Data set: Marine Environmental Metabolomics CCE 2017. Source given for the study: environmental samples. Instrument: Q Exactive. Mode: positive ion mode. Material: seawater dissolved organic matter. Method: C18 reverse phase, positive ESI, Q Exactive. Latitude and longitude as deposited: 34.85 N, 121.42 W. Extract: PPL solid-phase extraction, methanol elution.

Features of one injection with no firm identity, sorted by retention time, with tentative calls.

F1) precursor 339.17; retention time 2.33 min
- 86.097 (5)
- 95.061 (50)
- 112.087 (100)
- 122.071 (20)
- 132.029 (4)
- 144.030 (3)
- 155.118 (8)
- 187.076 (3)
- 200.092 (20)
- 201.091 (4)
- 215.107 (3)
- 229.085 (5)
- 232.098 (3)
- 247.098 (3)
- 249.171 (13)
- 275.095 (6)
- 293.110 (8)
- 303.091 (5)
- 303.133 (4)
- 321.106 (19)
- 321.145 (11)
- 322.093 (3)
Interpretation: Small ions: 155.118 C8H15N2O+, 122.071 C6H8N3+, 112.087 C5H10N3+, 95.061 C5H7N2+. Formula: undetermined. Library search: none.

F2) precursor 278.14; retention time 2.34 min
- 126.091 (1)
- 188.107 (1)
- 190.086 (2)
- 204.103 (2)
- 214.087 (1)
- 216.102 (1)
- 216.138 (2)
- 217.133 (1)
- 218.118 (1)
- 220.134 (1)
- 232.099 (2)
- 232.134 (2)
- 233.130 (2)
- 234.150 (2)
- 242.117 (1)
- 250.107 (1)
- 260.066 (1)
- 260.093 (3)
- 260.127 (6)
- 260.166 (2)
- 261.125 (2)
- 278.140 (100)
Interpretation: Small ions: 126.091 C7H12NO+. Formula: undetermined. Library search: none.

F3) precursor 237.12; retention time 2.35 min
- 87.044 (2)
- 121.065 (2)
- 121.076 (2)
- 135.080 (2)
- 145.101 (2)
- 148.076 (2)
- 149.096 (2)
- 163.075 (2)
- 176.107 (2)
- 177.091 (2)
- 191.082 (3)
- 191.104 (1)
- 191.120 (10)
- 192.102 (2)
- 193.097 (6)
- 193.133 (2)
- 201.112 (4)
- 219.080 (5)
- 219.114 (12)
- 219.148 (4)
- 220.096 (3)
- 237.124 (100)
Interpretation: Small ions: 87.044 C4H7O2+. Formula: undetermined. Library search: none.

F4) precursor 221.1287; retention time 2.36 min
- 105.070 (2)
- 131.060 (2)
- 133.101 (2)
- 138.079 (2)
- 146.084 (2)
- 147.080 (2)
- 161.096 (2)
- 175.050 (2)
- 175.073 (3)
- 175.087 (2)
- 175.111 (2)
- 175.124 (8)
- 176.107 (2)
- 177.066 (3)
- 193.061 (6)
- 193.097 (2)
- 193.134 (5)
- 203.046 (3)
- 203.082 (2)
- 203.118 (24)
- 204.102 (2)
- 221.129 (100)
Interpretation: Small ions: 133.101 C10H13+, 131.060 C8H7N2+, 105.070 C8H9+. Formula: undetermined. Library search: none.

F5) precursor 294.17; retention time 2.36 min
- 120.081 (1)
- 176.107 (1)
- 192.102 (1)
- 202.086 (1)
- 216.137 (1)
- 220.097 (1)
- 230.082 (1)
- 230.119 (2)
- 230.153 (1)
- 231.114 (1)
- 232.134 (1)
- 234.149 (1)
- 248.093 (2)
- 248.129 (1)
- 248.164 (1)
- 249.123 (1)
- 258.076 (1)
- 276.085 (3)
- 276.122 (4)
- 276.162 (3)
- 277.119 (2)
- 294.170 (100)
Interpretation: Small ions: 120.081 C8H10N+. Commonly read as 120.081 (phenylalanine immonium), though other structures fit. Formula: undetermined. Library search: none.

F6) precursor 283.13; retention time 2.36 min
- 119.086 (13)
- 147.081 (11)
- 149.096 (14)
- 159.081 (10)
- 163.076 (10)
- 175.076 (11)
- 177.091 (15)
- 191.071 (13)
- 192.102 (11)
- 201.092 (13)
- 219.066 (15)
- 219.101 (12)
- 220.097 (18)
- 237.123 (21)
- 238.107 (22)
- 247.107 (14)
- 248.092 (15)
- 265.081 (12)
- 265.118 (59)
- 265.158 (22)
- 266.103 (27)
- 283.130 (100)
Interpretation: Small ions: 149.096 C10H13O+, 119.086 C9H11+. Formula: undetermined. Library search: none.

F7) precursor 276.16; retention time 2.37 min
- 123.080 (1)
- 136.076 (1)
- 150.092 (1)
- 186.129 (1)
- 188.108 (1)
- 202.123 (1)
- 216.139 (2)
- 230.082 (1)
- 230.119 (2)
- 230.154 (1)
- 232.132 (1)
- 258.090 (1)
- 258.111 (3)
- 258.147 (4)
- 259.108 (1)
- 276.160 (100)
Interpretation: Small ions: 150.092 C9H12NO+, 136.076 C8H10NO+. Formula: undetermined. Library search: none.

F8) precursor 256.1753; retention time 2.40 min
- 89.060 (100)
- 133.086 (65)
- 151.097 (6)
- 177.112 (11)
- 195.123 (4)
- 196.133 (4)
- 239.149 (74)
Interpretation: Small ions: 151.097 C6H15O4+. Formula: undetermined. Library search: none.
